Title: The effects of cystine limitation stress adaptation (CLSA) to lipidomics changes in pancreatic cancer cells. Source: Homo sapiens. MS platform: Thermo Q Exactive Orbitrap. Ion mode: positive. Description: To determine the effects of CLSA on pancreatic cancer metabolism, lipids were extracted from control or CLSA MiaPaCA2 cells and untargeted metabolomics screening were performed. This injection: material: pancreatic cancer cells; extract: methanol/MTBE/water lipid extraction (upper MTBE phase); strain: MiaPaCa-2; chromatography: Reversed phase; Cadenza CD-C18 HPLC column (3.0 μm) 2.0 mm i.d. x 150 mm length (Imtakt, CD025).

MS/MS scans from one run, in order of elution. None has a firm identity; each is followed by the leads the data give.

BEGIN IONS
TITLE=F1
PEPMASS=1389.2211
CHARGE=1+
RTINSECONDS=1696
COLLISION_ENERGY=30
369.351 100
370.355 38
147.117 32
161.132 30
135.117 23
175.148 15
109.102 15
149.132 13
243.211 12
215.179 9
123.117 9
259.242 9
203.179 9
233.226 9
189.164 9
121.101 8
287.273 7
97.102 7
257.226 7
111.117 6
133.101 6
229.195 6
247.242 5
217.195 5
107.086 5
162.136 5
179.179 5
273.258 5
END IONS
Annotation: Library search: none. No formula scored well. Low-mass fragments fit 161.132 C12H17+, 149.132 C11H17+, 147.117 C11H15+, 135.117 C10H15+, 133.101 C10H13+, 123.117 C9H15+, 121.101 C9H13+, 111.117 C8H15+, 109.102 C8H13+, 107.086 C8H11+, 97.102 C7H13+.

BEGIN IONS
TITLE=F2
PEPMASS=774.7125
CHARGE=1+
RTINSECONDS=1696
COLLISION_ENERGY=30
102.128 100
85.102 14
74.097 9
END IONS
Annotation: Ion formula probably C53H92NO2+. (p = 0.51).
Fragment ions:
85.102 C6H13+

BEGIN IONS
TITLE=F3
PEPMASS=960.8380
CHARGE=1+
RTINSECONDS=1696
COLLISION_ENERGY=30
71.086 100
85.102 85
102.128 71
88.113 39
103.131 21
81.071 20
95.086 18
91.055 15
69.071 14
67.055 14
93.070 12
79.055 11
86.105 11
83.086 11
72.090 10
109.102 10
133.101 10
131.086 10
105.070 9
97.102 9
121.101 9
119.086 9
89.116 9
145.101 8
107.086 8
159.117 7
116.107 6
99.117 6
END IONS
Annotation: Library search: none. No formula scored well. Low-mass fragments fit 159.117 C12H15+, 145.101 C11H13+, 133.101 C10H13+, 131.086 C10H11+, 121.101 C9H13+, 119.086 C9H11+, 116.107 C6H14NO+, 109.102 C8H13+, 107.086 C8H11+, 105.070 C8H9+, 102.128 C6H16N+, 99.117 C7H15+, 97.102 C7H13+, 95.086 C7H11+, 93.070 C7H9+, 91.055 C7H7+, 88.113 C5H14N+, 85.102 C6H13+, 83.086 C6H11+, 81.071 C6H9+, 79.055 C6H7+, 71.086 C5H11+, 69.071 C5H9+, 67.055 C5H7+. The spectrum may be mixed.

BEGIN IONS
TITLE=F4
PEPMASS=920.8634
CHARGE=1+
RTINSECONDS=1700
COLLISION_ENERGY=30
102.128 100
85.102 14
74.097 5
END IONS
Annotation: Ion formula probably C58H114NO6+. (p = 0.78).
Fragment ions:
85.102 C6H13+

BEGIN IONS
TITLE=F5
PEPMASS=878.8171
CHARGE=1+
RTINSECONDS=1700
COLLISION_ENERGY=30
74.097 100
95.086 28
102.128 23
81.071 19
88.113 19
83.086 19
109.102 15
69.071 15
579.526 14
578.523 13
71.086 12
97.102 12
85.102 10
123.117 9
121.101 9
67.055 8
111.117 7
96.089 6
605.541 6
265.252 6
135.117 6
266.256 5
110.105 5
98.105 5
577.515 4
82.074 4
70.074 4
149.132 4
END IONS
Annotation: The ion is C55H108NO6+. A better scan would help confirm this. (p = 0.97).
Fragment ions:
265.252 C18H33O+
135.117 C10H15+
123.117 C9H15+
121.101 C9H13+
111.117 C8H15+
109.102 C8H13+
97.102 C7H13+
95.086 C7H11+
85.102 C6H13+
83.086 C6H11+
81.071 C6H9+
71.086 C5H11+
69.071 C5H9+
67.055 C5H7+

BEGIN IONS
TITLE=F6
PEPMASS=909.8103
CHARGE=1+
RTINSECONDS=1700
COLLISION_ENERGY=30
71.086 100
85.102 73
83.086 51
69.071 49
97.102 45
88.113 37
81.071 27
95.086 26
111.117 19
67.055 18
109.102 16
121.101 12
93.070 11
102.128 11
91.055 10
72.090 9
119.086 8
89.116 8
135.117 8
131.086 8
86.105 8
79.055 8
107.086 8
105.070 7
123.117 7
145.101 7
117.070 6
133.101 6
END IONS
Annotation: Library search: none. No formula scored well. Low-mass fragments fit 145.101 C11H13+, 135.117 C10H15+, 133.101 C10H13+, 131.086 C10H11+, 123.117 C9H15+, 121.101 C9H13+, 119.086 C9H11+, 117.070 C9H9+, 111.117 C8H15+, 109.102 C8H13+, 107.086 C8H11+, 105.070 C8H9+, 102.128 C6H16N+, 97.102 C7H13+, 95.086 C7H11+, 93.070 C7H9+, 91.055 C7H7+, 88.113 C5H14N+, 85.102 C6H13+, 83.086 C6H11+, 81.071 C6H9+, 79.055 C6H7+, 71.086 C5H11+, 69.071 C5H9+, 67.055 C5H7+.

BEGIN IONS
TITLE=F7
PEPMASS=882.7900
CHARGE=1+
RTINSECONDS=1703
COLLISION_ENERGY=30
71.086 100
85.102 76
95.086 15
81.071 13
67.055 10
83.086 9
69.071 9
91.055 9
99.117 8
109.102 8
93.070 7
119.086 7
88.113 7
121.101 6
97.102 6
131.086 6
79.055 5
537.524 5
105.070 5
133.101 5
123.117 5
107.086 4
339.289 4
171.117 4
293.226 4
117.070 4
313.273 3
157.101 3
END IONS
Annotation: Ion formula probably C57H104NO5+.
Fragment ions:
537.524 C35H69O3+
339.289 C21H39O3+
171.117 C13H15+
133.101 C10H13+
131.086 C10H11+
123.117 C9H15+
121.101 C9H13+
119.086 C9H11+
109.102 C8H13+
107.086 C8H11+
105.070 C8H9+
99.117 C7H15+
97.102 C7H13+
95.086 C7H11+
93.070 C7H9+
91.055 C7H7+
85.102 C6H13+
83.086 C6H11+
81.071 C6H9+
79.055 C6H7+
71.086 C5H11+
69.071 C5H9+
67.055 C5H7+

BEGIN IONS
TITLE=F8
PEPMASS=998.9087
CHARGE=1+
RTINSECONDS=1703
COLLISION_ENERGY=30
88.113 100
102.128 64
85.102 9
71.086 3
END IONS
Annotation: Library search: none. No formula scored well. Low-mass fragments fit 102.128 C6H16N+, 88.113 C5H14N+, 85.102 C6H13+.

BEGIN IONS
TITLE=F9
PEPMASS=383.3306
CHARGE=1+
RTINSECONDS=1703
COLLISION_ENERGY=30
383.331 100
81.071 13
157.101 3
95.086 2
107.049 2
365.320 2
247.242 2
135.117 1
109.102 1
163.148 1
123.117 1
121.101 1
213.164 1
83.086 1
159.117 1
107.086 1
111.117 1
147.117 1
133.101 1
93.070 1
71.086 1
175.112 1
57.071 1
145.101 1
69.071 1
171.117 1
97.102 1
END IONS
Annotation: [M+H]+ of C27H42O; a weak lead is 3,5-cholestadien-7-one, CC(C)CCCC(C)C1CCC2C3C(=O)C=C4C=CCCC4(C)C3CCC12C or something close to it. (p = 0.51).
Fragment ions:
383.331 C27H43O+ precursor
365.320 C27H41+ loss of H2O
247.242 C18H31+
213.164 C16H21+
175.112 C12H15O+
163.148 C12H19+
159.117 C12H15+
157.101 C12H13+
147.117 C11H15+
145.101 C11H13+
135.117 C10H15+
133.101 C10H13+
123.117 C9H15+
121.101 C9H13+
111.117 C8H15+
109.102 C8H13+
107.086 C8H11+
107.049 C7H7O+
95.086 C7H11+
93.070 C7H9+
83.086 C6H11+
81.071 C6H9+
71.086 C5H11+
69.071 C5H9+
57.071 C4H9+
Structure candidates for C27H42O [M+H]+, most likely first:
3,5-cholestadien-7-one, CC(C)CCCC(C)C1CCC2C3C(=O)C=C4C=CCCC4(C)C3CCC12C: 23%
CC(C)CCCC(C)C1CCC2C3=CC=C4CC(=O)CCC4(C)C3CCC21C: 20%
CC(C)CCCC(C)C1CCC2C3=CC(=O)C4CC=CCC4(C)C3CCC21C: 6%
something else: 51%

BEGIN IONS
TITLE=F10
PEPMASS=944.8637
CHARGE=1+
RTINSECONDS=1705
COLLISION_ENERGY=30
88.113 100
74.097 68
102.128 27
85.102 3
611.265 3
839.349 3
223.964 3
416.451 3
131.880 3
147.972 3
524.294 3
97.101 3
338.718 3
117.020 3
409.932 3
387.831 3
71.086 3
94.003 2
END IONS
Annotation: Ion formula probably C60H114NO6+. (p = 0.83)

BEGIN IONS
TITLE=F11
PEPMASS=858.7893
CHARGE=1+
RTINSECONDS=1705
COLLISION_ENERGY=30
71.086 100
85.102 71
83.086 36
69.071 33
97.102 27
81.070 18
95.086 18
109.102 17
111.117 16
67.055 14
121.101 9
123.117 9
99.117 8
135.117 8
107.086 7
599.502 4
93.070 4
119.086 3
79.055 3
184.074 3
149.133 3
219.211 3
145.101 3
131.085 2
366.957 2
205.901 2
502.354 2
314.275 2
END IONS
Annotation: Ion formula probably C55H104NO5+. (p = 0.69).
Fragment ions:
135.117 C10H15+
123.117 C9H15+
121.101 C9H13+
111.117 C8H15+
109.102 C8H13+
107.086 C8H11+
99.117 C7H15+
97.102 C7H13+
95.086 C7H11+
85.102 C6H13+
83.086 C6H11+
81.070 C6H9+
71.086 C5H11+
69.071 C5H9+
67.055 C5H7+

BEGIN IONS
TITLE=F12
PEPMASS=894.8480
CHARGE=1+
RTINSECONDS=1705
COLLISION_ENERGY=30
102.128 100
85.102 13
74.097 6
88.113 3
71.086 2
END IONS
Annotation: Ion formula probably C56H112NO6+. (p = 0.78).
Fragment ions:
85.102 C6H13+

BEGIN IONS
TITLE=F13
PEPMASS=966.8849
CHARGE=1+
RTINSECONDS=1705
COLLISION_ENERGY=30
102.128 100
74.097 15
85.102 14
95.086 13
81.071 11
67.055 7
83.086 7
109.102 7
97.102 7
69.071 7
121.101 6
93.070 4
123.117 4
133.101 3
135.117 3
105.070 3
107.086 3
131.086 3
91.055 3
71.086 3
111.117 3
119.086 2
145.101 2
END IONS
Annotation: Ion formula probably C63H116NO5+. This ion alone may not settle the call. (p = 0.82).
Fragment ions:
121.101 C9H13+
109.102 C8H13+
102.128 C6H16N+
97.102 C7H13+
95.086 C7H11+
93.070 C7H9+
85.102 C6H13+
83.086 C6H11+
81.071 C6H9+
74.097 C4H12N+
69.071 C5H9+
67.055 C5H7+

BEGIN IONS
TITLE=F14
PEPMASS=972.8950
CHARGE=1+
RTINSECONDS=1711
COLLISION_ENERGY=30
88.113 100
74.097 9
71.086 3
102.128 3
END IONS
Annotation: Ion formula probably C62H118NO6+. (p = 0.86)

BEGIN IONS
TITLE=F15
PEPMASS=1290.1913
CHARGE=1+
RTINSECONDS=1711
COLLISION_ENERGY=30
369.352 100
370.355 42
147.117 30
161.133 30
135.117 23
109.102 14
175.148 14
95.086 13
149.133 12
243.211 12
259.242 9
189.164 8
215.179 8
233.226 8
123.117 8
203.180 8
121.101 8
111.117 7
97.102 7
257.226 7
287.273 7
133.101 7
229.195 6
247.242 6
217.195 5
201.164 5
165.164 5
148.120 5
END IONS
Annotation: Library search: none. No formula scored well. Low-mass fragments fit 161.133 C12H17+, 149.133 C11H17+, 147.117 C11H15+, 135.117 C10H15+, 133.101 C10H13+, 123.117 C9H15+, 121.101 C9H13+, 111.117 C8H15+, 109.102 C8H13+, 97.102 C7H13+, 95.086 C7H11+.

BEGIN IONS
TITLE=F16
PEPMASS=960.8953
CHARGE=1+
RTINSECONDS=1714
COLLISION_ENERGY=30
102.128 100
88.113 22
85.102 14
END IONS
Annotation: Ion formula probably C61H118NO6+. (p = 0.59).
Fragment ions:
85.102 C6H13+

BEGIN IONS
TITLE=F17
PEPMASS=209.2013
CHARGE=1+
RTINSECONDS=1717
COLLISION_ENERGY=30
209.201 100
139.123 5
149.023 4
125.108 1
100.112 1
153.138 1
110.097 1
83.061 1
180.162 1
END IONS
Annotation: Ion formula probably C13H25N2+. (p = 0.87).
Fragment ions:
209.201 C13H25N2+ precursor
153.138 C9H17N2+ loss of C4H8
139.123 C8H15N2+ loss of C5H10
125.108 C7H13N2+ loss of C6H12
110.097 C7H12N+ loss of C6H13N
100.112 C6H14N+
83.061 C4H7N2+

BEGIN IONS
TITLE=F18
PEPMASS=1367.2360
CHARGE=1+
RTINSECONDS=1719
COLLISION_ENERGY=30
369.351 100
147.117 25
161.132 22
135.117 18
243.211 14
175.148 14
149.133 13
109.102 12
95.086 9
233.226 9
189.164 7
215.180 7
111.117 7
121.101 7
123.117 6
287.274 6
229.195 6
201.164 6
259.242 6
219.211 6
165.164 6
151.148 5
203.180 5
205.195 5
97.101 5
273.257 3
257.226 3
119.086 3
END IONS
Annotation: Probably CE 20:3, C47H78O2, as [2M+NH4]+. This ion alone may not settle the call. (p = 0.78).
Fragment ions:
369.351 C27H45+
287.274 C21H35+
259.242 C19H31+
243.211 C18H27+
233.226 C17H29+
229.195 C17H25+
219.211 C16H27+
215.180 C16H23+
205.195 C15H25+
203.180 C15H23+
201.164 C15H21+
189.164 C14H21+
175.148 C13H19+
165.164 C12H21+
161.132 C12H17+
151.148 C11H19+
149.133 C11H17+
147.117 C11H15+
135.117 C10H15+
123.117 C9H15+
121.101 C9H13+
111.117 C8H15+
109.102 C8H13+
97.101 C7H13+
95.086 C7H11+

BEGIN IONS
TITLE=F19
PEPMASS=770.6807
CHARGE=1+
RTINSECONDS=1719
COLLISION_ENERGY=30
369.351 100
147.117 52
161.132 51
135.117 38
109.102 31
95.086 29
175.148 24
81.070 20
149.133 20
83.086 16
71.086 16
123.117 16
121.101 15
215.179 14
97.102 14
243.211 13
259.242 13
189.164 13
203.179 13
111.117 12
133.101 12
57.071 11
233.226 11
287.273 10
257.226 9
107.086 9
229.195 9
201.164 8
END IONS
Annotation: C53H88NO2+; most likely C53H84O2 as [M+NH4]+. No structure assigned. Likely class: Steroids and steroid derivatives. (p = 0.94).
Fragment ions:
369.351 C27H45+
287.273 C21H35+
259.242 C19H31+
257.226 C19H29+
243.211 C18H27+
233.226 C17H29+
229.195 C17H25+
215.179 C16H23+
203.179 C15H23+
201.164 C15H21+
189.164 C14H21+
175.148 C13H19+
161.132 C12H17+
149.133 C11H17+
147.117 C11H15+
135.117 C10H15+
133.101 C10H13+
123.117 C9H15+
121.101 C9H13+
111.117 C8H15+
109.102 C8H13+
107.086 C8H11+
97.102 C7H13+
95.086 C7H11+
83.086 C6H11+
81.070 C6H9+
71.086 C5H11+
57.071 C4H9+
